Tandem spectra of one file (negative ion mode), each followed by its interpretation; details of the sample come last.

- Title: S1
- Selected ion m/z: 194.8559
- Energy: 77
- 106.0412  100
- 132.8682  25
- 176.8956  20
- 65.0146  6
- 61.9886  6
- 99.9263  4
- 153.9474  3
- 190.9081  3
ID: Likely inorganic or metal-containing ion. This scan alone may not settle the call. The spectrum may be mixed. RT = 69 s

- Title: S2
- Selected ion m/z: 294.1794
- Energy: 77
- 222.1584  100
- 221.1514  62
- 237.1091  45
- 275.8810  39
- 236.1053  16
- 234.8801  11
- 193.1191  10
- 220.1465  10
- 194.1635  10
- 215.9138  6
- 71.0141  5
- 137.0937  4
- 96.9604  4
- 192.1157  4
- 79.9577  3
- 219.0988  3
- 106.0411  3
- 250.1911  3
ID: The ion is C17H25O4-. The selected precursor is its M+1 isotope peak. RT = 87 s

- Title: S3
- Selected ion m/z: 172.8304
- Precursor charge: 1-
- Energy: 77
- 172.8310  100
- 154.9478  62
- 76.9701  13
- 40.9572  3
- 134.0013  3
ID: Likely inorganic or metal-containing ion. RT = 54 s

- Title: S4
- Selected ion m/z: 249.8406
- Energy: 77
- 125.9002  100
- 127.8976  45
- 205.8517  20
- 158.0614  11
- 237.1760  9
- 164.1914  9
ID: Likely inorganic or metal-containing ion. RT = 68 s

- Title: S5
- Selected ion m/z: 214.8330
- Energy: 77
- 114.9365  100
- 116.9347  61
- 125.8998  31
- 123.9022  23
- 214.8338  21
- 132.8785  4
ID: Likely inorganic or metal-containing ion. RT = 71 s

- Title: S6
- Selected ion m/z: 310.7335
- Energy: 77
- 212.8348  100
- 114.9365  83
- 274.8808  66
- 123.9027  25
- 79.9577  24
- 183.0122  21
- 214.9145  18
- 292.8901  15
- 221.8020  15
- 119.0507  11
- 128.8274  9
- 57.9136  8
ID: Likely inorganic or metal-containing ion. RT = 75 s

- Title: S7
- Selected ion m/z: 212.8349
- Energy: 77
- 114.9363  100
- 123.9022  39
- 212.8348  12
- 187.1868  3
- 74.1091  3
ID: Likely inorganic or metal-containing ion. RT = 50 s

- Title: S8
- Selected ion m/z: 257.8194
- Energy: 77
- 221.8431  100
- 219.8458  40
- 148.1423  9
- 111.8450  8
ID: Likely inorganic or metal-containing ion. RT = 56 s

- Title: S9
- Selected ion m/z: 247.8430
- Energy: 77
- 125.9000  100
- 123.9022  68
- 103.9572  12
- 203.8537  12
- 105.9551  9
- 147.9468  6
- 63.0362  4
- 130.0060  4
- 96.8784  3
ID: Likely inorganic or metal-containing ion. RT = 50 s

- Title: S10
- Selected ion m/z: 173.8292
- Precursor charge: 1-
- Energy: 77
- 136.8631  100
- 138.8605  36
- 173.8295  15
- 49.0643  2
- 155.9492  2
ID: Likely inorganic or metal-containing ion. RT = 62 s

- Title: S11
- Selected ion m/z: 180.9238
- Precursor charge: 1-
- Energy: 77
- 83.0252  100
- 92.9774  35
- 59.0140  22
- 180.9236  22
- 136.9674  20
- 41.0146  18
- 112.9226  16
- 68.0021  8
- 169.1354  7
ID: Not annotated. RT = 65 s

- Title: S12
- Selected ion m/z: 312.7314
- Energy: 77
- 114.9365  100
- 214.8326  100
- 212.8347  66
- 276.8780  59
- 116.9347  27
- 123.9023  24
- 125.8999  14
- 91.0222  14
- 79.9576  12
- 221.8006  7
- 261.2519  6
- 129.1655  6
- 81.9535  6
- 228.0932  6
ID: Likely inorganic or metal-containing ion. RT = 79 s

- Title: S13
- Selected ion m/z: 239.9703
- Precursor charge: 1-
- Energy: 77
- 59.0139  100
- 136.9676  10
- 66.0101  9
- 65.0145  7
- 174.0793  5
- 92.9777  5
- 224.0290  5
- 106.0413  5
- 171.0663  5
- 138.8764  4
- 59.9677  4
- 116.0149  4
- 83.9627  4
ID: Unknown. RT = 82 s

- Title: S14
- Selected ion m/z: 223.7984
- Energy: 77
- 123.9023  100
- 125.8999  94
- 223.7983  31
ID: Likely inorganic or metal-containing ion. This scan alone may not settle the call. RT = 52 s

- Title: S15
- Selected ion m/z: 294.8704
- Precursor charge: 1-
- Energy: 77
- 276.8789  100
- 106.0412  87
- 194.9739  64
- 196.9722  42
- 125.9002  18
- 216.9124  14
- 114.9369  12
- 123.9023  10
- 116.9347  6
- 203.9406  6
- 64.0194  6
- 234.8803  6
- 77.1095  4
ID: Likely inorganic or metal-containing ion. RT = 81 s

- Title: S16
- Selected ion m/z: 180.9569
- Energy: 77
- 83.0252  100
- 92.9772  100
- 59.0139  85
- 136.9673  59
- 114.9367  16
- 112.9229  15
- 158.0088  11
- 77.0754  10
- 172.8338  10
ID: Neutral losses: CO2 to 136.9673. RT = 75 s

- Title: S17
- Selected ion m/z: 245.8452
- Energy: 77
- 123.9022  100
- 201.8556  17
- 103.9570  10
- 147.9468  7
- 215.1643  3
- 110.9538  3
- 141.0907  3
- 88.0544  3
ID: Likely inorganic or metal-containing ion. RT = 67 s

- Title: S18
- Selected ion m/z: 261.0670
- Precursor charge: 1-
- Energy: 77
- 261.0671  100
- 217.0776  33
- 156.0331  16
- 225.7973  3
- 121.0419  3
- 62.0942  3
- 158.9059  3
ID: Tentative composition C16H9N2O2-. RT = 47 s.
Candidates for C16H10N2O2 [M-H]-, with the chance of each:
20% 5H-indolo[3,2-b]quinoline-11-carboxylic acid, O=C(O)c1c2nc3ccccc3c-2[nH]c2ccccc12
3% 11H-indolo[3,2-c]quinoline-1-carboxylic acid, O=C(O)c1cccc2ncc3c4ccccc4[nH]c3c12
77% not listed

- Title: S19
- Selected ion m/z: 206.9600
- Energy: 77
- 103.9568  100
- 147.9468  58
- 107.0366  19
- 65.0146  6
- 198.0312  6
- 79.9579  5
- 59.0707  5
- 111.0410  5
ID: Candidate ion formulas, none certain: C5H3O7S-, score 0.59. The first would be C5H4O7S as [M-H]-. RT = 90 s

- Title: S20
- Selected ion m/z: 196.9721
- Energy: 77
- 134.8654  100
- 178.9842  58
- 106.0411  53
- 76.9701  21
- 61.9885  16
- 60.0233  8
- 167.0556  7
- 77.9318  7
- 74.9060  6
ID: Likely inorganic or metal-containing ion. The spectrum may be mixed. RT = 69 s

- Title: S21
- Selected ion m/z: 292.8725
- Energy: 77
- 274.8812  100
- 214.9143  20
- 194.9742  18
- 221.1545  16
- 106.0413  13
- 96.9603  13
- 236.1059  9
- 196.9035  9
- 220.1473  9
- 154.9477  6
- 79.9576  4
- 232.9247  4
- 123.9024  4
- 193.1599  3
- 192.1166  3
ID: Likely inorganic or metal-containing ion. The spectrum may be mixed. RT = 81 s

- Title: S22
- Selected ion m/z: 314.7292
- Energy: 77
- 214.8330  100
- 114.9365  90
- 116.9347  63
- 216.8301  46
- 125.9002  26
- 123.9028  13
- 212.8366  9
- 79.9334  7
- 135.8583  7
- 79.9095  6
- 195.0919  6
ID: Likely inorganic or metal-containing ion. RT = 74 s

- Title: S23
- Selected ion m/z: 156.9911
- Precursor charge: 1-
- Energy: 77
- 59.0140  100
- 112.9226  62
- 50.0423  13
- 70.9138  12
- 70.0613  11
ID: Neutral losses: H3PO4 to 59.0140. The spectrum may be mixed. RT = 57 s

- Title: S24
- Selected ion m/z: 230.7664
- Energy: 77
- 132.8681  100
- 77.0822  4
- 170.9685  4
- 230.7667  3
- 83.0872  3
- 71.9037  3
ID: Likely inorganic or metal-containing ion. RT = 67 s

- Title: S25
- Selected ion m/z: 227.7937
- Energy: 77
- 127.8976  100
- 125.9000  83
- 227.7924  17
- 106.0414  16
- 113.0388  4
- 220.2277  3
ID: Likely inorganic or metal-containing ion. RT = 52 s

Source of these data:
Instrument: Thermo Orbitrap Exploris 240
Run type: blank
Sample metadata: material: Bacterial cells
Study: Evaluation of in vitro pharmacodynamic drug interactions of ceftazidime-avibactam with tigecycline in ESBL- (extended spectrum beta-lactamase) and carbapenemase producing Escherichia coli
